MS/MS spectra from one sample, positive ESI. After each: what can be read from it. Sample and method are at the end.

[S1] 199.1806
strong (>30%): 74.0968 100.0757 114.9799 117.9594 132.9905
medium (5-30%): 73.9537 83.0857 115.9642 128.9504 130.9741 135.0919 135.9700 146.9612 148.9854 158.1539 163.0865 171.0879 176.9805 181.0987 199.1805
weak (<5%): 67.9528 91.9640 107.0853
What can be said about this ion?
Ion formula C11H23N2O+; adduct and structure open. This scan alone may not settle the call. Much of the strong signal is not assigned to this ion. Retention 8.6 min.

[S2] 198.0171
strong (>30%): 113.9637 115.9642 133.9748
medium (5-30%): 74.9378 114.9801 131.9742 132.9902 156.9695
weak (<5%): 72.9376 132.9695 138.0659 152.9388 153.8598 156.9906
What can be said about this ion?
Reads as inorganic or metal-containing ion. Retention 8.6 min.

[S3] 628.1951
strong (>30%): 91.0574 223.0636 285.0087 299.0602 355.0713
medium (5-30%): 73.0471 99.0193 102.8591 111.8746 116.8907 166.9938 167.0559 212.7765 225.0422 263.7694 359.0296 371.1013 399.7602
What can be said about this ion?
Reads as siloxane background ion. Retention 8.6 min.

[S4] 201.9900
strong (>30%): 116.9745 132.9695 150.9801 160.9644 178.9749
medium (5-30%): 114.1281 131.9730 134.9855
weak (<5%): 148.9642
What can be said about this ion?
Reads as inorganic or metal-containing ion. Retention 8.6 min.

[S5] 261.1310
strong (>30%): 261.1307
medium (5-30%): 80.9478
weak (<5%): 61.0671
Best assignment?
Tentative composition C10H22NaO6+. This ion alone may not settle the call. Retention 8.6 min.

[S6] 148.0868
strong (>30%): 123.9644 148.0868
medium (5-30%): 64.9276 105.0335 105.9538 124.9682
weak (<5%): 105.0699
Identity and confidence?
Tentative composition C8H10N3+. This spectrum alone may not be enough to confirm it. Much of the strong signal is not assigned to this ion. Retention 8.6 min.

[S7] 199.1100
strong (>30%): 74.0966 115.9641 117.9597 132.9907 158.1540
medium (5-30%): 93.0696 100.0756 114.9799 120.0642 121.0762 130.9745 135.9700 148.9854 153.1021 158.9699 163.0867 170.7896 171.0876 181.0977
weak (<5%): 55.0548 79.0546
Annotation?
By mass alone: 121.0762 C7H9N2+, 93.0696 C7H9+, 74.0966 C4H12N+. No formula scored well. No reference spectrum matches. Retention 8.7 min.

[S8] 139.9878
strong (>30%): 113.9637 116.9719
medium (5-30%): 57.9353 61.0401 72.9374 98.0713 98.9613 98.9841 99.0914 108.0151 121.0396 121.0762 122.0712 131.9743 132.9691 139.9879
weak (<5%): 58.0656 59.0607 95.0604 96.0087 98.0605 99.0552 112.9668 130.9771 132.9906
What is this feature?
Reads as inorganic or metal-containing ion. Retention 8.7 min.

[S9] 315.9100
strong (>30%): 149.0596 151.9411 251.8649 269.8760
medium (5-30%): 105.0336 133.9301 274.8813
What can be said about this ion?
Reads as inorganic or metal-containing ion. Retention 8.7 min.

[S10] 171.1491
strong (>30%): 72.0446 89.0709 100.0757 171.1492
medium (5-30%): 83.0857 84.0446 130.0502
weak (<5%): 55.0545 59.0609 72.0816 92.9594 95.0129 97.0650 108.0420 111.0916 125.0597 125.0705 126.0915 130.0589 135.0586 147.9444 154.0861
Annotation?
Tentatively 3-Cyclohexyl-1,1-dimethylurea, CN(C)C(=O)NC1CCCCC1 or a related isomer (C9H18N2O, [M+H]+). Retention 8.7 min.
Peak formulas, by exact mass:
  72.0446 C3H6NO+ (loss of C6H13N)
  83.0857 C6H11+ (loss of C3H8N2O)
  84.0446 C4H6NO+ (loss of C5H13N)
  89.0709 C3H9N2O+ (loss of C6H10)
  97.0650 C6H9O+ (loss of C3H10N2)
  100.0757 C5H10NO+ (loss of C4H9N)
  111.0916 C6H11N2+ (loss of C3H8O)
  126.0915 C7H12NO+ (loss of C2H7N)
  171.1492 precursor
Chance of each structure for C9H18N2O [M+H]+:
  3-Cyclohexyl-1,1-dimethylurea, CN(C)C(=O)NC1CCCCC1 (0.45)
  something else (0.55)

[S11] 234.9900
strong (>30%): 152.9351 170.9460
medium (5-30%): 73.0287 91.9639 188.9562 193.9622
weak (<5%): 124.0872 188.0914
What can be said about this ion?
Reads as inorganic or metal-containing ion. Retention 8.7 min.

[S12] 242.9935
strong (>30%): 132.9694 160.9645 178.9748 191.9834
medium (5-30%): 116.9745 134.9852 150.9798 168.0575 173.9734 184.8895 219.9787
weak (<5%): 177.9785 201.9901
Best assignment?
Reads as inorganic or metal-containing ion. Retention 8.7 min.

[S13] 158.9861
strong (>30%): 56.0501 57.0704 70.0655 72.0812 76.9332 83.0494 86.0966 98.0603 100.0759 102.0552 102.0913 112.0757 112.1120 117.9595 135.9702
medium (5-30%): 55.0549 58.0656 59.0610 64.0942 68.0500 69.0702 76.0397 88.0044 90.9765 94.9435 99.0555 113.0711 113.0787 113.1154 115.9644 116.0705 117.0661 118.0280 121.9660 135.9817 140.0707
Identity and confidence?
Reads as inorganic or metal-containing ion. This scan alone may not settle the call. Retention 8.7 min.

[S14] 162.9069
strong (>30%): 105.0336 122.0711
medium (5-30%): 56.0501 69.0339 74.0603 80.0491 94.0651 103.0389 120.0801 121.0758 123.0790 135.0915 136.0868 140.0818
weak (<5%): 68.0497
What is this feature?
No formula scored well. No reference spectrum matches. Retention 8.8 min.

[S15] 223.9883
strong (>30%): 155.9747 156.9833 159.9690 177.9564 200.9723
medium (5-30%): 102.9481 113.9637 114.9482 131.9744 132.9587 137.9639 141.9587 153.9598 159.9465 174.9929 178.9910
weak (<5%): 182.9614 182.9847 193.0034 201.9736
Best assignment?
Reads as inorganic or metal-containing ion. Retention 8.8 min.

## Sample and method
Organism or sample type: Homo sapiens
Mass spectrometer: Q Exactive
Preparation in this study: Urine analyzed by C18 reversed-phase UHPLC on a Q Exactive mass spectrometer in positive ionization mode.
Material: urine
Method: C18 RP-UHPLC positive mode, Q Exactive
Clinical group: healthy
Dataset: SEED Grants - - Urine
